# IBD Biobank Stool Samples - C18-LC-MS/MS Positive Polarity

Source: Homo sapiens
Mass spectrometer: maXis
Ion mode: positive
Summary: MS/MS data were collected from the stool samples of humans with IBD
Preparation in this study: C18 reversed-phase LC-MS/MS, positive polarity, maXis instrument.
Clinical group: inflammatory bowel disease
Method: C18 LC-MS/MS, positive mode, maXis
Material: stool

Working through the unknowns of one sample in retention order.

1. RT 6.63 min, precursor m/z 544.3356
104.1064 ... 38 = C5H14NO+
105.1136 ... 6
111.1172 ... 7 = C8H15+
146.9818 ... 15 = C2H5NaO4P+
253.2138 ... 5 = C14H30NaO2+
276.9199 ... 5
327.1772 ... 5
339.2899 ... 14 = C24H37N+•
340.2997 ... 5 = C24H38N+
341.2926 ... 5
341.6746 ... 4
390.2249 ... 5
400.2146 ... 5
442.2334 ... 5
485.2634 ... 100 = C23H43NaO7P+ loss of C3H9N
486.2670 ... 20
512.2761 ... 4
544.3362 ... 15 = C26H52NNaO7P+ (precursor)
Likely formula C26H52NO7P ([M+Na]+, ion C26H52NNaO7P+). Class: Glycerophospholipids.

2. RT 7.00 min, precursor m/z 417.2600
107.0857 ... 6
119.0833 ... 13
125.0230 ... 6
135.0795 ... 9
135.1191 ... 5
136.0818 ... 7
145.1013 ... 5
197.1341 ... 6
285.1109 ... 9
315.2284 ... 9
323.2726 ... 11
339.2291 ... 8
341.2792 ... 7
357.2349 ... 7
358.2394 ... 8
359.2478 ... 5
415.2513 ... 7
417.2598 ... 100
Tentative composition C23H38NaO5+.

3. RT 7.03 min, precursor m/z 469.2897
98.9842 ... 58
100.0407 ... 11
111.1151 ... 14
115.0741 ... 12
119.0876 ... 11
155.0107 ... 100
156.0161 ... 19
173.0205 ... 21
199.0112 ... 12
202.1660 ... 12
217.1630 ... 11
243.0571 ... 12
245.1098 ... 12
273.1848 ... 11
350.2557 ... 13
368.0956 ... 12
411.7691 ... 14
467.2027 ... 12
Tentative composition C22H46O8P+. A better scan would help confirm this.

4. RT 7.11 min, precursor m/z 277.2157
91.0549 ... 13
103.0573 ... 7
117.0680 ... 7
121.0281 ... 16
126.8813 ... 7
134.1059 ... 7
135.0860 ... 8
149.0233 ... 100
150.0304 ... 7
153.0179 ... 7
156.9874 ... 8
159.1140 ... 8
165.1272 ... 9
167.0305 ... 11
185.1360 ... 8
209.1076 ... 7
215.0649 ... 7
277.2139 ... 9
Tentative composition C18H29O2+. Much of the strong signal is not assigned to this ion.

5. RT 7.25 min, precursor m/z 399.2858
95.0841 ... 41
107.0856 ... 46 = C8H11+
109.1002 ... 75 = C8H13+
121.1001 ... 74 = C9H13+
135.1163 ... 78 = C10H15+
137.1320 ... 39 = C10H17+
147.1165 ... 45 = C11H15+
149.1315 ... 80 = C11H17+
161.1311 ... 74 = C12H17+
163.1465 ... 57
167.1080 ... 40
187.1489 ... 41
223.1671 ... 36
229.1922 ... 50
249.1835 ... 42 = C16H25O2+ loss of C8H15NaO
323.2733 ... 54
341.2846 ... 38
359.2932 ... 100 = C24H39O2+ loss of HNaO
[M+Na]+ of C24H40O3; probably Lithocholic acid, CC(CCC(=O)O)C1CCC2C3CCC4CC(O)CCC4(C)C3CCC12C or a near isomer. Class: Steroids and steroid derivatives.
Ranked candidates for C24H40O3 [M+Na]+: Lithocholic acid, CC(CCC(=O)O)C1CCC2C3CCC4CC(O)CCC4(C)C3CCC12C: 42%; CC(CCC(=O)O)C1CCC2C3CCC4CCCCC4(C)C3C(O)CC12C: 10%; 7alpha-Hydroxy-5beta-cholan-24-oic Acid, CC(CCC(=O)O)C1CCC2C3C(O)CC4CCCCC4(C)C3CCC12C: 9%; CC(CCC(=O)O)C1CCC2C3CC(O)C4CCCCC4(C)C3CCC12C: 4%; CC(CCC(=O)O)C1CCC2C3CCC4CC(O)CCC4C3CCCC12C: 4%; something else: 31%

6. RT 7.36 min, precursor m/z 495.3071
98.9849 ... 29
132.0467 ... 7
155.0106 ... 100 = C3H8O5P+
173.0210 ... 11 = C3H10O6P+
177.1018 ... 7
184.0732 ... 15 = C9H12O4+•
229.0462 ... 15 = C6H14O7P+
243.0322 ... 7
259.1922 ... 7
270.0627 ... 7
307.2262 ... 10
335.2239 ... 7
359.1465 ... 7
371.1642 ... 7
415.2447 ... 14 = C18H40O8P+ loss of C6H8
433.2701 ... 10 = C22H42O6P+ loss of C2H6O2
439.3163 ... 7 = C22H48O6P+ loss of C2O2
451.2731 ... 16
A weak lead: LPG O-18:2, C24H47O8P, [M+H]+. A better scan would help confirm this.

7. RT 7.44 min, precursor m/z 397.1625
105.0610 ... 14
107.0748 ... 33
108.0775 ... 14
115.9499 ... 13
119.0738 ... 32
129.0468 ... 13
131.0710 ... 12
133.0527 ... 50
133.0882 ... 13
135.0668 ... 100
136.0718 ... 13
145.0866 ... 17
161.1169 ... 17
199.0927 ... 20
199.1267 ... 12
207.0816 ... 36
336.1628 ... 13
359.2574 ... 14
By mass alone: 161.1169 C8H17O3+.

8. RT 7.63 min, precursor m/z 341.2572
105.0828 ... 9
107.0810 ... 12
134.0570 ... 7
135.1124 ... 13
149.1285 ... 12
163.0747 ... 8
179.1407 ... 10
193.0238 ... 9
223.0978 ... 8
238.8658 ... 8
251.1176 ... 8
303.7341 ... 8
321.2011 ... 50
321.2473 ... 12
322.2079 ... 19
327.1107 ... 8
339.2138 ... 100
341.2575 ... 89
By mass alone: 149.1285 C6H17N2O2+, 135.1124 C5H15N2O2+, 107.0810 C3H11N2O2+.

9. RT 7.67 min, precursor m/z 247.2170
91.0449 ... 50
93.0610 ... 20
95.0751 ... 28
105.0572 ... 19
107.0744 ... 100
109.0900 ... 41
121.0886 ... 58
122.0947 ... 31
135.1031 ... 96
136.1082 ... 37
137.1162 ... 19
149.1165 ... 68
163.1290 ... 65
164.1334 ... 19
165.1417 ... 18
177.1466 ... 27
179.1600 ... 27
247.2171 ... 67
Unassigned.

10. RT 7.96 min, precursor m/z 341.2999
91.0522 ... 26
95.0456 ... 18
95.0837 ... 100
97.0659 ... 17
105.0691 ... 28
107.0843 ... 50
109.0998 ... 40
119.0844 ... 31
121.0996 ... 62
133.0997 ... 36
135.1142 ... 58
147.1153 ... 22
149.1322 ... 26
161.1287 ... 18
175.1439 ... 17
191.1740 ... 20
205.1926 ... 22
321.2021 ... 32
By mass alone: 105.0691 C8H9+.

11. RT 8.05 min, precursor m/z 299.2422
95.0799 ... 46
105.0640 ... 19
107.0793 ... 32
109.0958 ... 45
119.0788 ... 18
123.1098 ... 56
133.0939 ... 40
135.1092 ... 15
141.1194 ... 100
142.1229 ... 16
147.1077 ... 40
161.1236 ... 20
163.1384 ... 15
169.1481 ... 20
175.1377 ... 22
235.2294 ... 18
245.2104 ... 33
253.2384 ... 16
Losses from the precursor: 3 H2O to 245.2104.

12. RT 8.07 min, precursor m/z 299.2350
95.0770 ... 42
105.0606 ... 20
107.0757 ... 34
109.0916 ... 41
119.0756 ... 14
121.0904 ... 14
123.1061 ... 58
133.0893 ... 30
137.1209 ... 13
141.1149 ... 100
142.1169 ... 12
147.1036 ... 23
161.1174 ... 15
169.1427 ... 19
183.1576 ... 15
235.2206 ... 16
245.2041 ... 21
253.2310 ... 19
Losses from the precursor: 3 H2O to 245.2041.

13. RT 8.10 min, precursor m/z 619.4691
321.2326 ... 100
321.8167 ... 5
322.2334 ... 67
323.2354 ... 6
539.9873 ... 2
Candidate ion formulas, none certain: C34H68O7P+ (score 0.13, explains 81%).

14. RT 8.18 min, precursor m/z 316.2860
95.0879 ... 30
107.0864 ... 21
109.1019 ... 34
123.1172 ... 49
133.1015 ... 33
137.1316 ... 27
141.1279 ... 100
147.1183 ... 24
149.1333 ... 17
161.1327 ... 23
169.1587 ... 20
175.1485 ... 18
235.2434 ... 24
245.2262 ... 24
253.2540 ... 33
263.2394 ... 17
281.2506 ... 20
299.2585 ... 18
Losses from the precursor: NH3 to 299.2585. By mass alone: 169.1587 C11H21O+.

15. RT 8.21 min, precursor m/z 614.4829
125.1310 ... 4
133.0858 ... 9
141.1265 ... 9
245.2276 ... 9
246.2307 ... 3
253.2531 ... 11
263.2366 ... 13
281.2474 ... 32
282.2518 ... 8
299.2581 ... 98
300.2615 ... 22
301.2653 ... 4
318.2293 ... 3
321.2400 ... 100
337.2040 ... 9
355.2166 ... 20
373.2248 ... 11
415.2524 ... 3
By mass alone: 141.1265 C9H17O+, 133.0858 C6H13O3+.

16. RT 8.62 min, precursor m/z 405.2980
105.0729 ... 4
122.9051 ... 3
123.0813 ... 6
124.0836 ... 4
151.0751 ... 100 = C9H11O2+
152.0796 ... 11
154.1019 ... 4
161.1288 ... 4
177.0927 ... 9
191.1053 ... 23 = C12H15O2+
205.1263 ... 5
207.2121 ... 3
210.9919 ... 4
271.8266 ... 4
289.9402 ... 3
331.7105 ... 4
355.1949 ... 4
387.2861 ... 6
Tentative composition C25H41O4+.
Ranked candidates for C25H40O4 [M+H]+: 11'-Carboxy-gamma-chromanol, Cc1c(O)cc2c(c1C)OC(C)(CCCC(C)CCCC(C)CCC(=O)O)CC2: 15%; CCCCCCC(C)(C)c1cc(O)c2c(c1)OC(C)(CO)C1CCC(CO)CC21: 4%; something else: 81%

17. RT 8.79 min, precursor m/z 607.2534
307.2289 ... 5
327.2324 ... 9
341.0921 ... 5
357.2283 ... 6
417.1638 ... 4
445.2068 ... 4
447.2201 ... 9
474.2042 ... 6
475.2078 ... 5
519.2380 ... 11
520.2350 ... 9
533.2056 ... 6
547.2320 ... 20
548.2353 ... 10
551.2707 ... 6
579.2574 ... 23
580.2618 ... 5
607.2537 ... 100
Tentative composition C35H35N4O6+. The call may need more than this one scan.

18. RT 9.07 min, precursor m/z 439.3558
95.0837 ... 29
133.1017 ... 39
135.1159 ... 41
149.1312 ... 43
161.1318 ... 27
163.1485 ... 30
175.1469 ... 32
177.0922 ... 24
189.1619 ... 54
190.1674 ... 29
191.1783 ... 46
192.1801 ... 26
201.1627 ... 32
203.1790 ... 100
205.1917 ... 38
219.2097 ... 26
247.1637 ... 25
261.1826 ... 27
The ion is C30H47O2+.

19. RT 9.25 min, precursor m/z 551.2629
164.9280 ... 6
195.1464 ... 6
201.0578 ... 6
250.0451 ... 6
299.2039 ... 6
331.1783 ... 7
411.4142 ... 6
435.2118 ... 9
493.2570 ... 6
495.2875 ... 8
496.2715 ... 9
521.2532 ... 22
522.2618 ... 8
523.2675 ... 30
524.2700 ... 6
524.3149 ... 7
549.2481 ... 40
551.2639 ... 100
Losses from the precursor: CO to 523.2675, CH2O to 521.2532.

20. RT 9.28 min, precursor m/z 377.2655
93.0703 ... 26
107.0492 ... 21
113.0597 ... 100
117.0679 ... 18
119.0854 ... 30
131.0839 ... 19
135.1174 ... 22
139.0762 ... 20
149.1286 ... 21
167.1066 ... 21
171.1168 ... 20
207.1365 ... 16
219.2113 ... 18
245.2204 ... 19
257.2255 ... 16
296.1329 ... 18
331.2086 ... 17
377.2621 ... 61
By mass alone: 167.1066 C10H15O2+, 119.0854 C9H11+, 113.0597 C6H9O2+, 107.0492 C7H7O+.

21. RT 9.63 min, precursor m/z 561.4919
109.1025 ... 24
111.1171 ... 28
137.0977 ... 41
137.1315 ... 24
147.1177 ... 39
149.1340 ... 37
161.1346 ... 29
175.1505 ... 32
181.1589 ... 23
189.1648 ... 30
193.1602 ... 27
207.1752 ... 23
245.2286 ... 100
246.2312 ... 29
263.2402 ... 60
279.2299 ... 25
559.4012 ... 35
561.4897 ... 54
Not annotated.

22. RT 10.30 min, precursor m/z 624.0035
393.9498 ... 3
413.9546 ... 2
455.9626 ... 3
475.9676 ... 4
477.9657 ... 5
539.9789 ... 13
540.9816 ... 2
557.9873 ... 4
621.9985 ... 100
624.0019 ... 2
Likely inorganic or metal-containing ion.

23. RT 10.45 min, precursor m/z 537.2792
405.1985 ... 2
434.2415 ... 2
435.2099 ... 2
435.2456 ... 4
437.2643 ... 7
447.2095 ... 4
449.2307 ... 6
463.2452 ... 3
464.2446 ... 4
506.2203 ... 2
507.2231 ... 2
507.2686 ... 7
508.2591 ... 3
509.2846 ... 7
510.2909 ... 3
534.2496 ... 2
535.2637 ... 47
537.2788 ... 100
Losses from the precursor: CO to 509.2846, CH2O to 507.2686.

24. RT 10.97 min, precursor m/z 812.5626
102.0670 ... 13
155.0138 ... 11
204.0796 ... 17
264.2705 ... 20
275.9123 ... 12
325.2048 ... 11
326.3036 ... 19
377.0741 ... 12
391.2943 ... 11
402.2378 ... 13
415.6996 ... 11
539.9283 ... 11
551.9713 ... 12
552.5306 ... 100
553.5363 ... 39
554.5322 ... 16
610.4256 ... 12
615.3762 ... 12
Tentative composition C41H83NO12P+.

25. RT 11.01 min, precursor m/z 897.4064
109.0294 ... 7
193.1083 ... 3
197.0802 ... 8 = C10H13O4+
219.0621 ... 13 = C10H12NaO4+
267.1261 ... 4
284.8151 ... 3
307.1192 ... 5
359.1960 ... 3 = C23H28NaO2+
395.1671 ... 4 = C18H28NaO8+
439.1961 ... 4 = C22H31O9+
455.1904 ... 7 = C22H31O10+
465.2059 ... 14 = C31H29O4+
476.6714 ... 4
483.2173 ... 9 = C22H36NaO10+
484.2202 ... 4
810.3768 ... 3
837.3798 ... 3
897.4056 ... 100 = C42H66NaO19+ (precursor)
Tentative composition C42H66NaO19+. The call may need more than this one scan.
Ranked candidates for C42H66O19 [M+Na]+: CC(=O)OC1C(OC(=O)C(C)C)C(COC(=O)C(C)C)OC1(COC(=O)C(C)C)OC1OC(COC(=O)C(C)C)C(OC(=O)C(C)C)C(OC(=O)C(C)C)C1OC(=O)C(C)C: 4%; CC(=O)OCC1OC(OC2OC(COC(=O)C(C)C)C(OC(=O)C(C)C)C(OC(=O)C(C)C)C2OC(=O)C(C)C)C(OC(=O)C(C)C)C(OC(=O)C(C)C)C1OC(=O)C(C)C: 4%; CC(=O)OC1C(COC(=O)C(C)C)OC(OC2OC(COC(=O)C(C)C)C(OC(=O)C(C)C)C(OC(=O)C(C)C)C2OC(=O)C(C)C)C(OC(=O)C(C)C)C1OC(=O)C(C)C: 3%; something else: 89%
